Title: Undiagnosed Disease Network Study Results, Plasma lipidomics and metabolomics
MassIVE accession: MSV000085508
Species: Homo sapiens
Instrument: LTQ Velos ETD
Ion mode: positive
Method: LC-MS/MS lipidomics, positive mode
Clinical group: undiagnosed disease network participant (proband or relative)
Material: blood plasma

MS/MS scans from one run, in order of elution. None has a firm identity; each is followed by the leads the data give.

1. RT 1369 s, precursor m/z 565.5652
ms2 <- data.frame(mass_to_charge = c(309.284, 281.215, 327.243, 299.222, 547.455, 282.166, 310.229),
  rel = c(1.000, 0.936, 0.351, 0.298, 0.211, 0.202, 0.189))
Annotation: Composition C36H73N2O2+; not identified further. A better scan would help confirm this. Some main peaks are unassigned, so the spectrum may be mixed.

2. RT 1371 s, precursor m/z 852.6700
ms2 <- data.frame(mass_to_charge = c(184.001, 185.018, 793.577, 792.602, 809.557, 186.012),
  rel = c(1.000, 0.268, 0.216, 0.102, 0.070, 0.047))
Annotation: Ion formula probably C50H93NO7P+. The selected precursor is its M+2 isotope peak. Estimated probability 0.68.

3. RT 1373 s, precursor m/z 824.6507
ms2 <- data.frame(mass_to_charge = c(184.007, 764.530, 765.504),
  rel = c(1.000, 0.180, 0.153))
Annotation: Composition C48H91NO7P+; not identified further. A better scan would help confirm this. Estimated probability 0.93.

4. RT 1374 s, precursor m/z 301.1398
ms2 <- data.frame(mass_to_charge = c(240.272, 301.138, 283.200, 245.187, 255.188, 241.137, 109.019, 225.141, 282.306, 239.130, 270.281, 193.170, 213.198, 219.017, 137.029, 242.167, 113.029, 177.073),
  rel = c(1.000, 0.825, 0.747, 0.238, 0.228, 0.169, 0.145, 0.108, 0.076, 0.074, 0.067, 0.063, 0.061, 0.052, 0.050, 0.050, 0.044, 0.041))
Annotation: Composition C16H22NaO4+; not identified further. This ion alone may not settle the call.

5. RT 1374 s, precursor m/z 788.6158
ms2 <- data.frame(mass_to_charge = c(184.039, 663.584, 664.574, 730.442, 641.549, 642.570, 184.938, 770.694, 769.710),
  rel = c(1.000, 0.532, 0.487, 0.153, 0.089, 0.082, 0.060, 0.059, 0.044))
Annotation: Ion formula probably C44H87NO8P+. A better scan would help confirm this. Estimated probability 0.65.

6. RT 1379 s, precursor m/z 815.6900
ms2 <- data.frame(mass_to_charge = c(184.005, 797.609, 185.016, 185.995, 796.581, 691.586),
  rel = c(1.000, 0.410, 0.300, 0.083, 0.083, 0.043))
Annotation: Ion formula probably C47H94N2O6P+. The selected precursor is its M+2 isotope peak.

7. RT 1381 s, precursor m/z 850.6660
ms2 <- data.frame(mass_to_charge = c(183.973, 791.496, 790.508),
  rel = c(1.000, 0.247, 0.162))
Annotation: Ion formula probably C50H93NO7P+. A better scan would help confirm this. Some main peaks are unassigned, so the spectrum may be mixed.

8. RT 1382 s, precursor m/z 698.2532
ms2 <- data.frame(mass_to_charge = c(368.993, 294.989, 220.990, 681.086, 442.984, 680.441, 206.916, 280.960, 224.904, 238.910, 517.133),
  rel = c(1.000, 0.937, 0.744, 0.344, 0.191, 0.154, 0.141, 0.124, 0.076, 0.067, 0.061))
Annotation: Reads as siloxane background ion. A better scan would help confirm this. Estimated probability 0.93.

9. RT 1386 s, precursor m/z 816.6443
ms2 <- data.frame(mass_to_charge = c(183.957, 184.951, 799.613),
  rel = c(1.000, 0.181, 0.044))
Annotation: Ion formula probably C46H91NO8P+. A better scan would help confirm this.

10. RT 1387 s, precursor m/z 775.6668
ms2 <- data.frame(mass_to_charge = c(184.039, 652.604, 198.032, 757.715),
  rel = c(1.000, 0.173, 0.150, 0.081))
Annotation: Ion formula probably C44H92N2O6P+.

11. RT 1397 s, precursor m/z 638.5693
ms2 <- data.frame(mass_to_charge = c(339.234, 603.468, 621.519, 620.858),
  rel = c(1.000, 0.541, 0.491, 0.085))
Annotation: Ion formula probably C39H76NO5+. A better scan would help confirm this. Some main peaks are unassigned, so the spectrum may be mixed.

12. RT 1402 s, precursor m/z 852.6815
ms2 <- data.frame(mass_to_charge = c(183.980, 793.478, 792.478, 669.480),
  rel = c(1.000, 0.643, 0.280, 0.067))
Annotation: Tentatively the lipid PC O-42:4 (C50H94NO7P, [M+H]+). A better scan would help confirm this. Estimated probability 0.67.

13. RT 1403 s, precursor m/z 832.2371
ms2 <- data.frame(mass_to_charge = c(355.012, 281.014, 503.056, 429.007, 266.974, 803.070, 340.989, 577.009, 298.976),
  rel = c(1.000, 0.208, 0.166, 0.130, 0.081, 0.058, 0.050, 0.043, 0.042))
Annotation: Reads as siloxane background ion. A better scan would help confirm this. Estimated probability 0.93.

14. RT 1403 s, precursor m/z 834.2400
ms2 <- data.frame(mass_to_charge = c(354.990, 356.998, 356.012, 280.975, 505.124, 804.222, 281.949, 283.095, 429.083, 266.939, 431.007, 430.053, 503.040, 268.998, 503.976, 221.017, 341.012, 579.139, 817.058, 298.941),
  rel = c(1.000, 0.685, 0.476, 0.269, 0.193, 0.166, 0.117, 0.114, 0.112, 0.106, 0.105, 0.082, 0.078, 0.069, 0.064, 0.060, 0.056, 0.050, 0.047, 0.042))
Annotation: Reads as siloxane background ion. A better scan would help confirm this. Estimated probability 0.93.

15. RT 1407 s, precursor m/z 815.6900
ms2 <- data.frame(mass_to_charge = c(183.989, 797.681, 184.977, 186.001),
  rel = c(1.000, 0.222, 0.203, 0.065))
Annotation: Ion formula probably C47H94N2O6P+. The selected precursor is its M+2 isotope peak.

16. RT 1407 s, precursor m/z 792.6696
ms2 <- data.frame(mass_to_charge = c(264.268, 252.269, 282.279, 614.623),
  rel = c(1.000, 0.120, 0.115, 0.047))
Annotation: Probably HexCer 42:2;O2, C48H91NO8, as [M+H-H2O]+. Estimated probability 0.82.

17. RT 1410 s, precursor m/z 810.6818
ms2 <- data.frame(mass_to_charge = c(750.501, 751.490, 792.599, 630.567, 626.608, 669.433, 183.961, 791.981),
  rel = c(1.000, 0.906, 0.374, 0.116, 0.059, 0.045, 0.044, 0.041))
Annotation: Ion formula probably C48H92NO8+. A better scan would help confirm this. Some main peaks are unassigned, so the spectrum may be mixed.

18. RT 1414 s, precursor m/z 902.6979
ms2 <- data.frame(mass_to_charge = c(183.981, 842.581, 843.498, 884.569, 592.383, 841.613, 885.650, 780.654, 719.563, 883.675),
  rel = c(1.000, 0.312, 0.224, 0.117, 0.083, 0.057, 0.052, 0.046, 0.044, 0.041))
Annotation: Ion formula probably C54H97NO7P+. A better scan would help confirm this.

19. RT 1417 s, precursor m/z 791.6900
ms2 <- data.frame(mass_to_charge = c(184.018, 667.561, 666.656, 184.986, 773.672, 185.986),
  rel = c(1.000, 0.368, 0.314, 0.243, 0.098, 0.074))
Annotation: Ion formula probably C45H94N2O6P+. The selected precursor is its M+2 isotope peak.

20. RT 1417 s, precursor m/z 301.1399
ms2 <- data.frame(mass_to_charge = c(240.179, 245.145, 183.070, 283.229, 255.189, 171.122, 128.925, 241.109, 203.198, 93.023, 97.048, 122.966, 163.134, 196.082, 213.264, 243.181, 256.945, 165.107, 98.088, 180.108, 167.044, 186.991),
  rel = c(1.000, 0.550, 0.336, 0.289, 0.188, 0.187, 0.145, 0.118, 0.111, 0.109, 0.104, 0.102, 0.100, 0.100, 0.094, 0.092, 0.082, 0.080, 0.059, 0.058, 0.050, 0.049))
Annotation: Composition C16H22NaO4+; not identified further. This ion alone may not settle the call.

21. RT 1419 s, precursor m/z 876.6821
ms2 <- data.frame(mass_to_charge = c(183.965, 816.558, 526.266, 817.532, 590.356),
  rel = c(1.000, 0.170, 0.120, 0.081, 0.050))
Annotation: Probably PC O-44:6, C52H94NO7P, as [M+H]+. A better scan would help confirm this. Estimated probability 0.71.

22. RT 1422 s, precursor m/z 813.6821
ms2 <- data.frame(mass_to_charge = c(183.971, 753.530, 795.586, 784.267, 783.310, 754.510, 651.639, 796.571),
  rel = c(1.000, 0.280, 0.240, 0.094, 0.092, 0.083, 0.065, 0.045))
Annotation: Ion formula probably C47H94N2O6P+. A better scan would help confirm this. Some main peaks are unassigned, so the spectrum may be mixed.
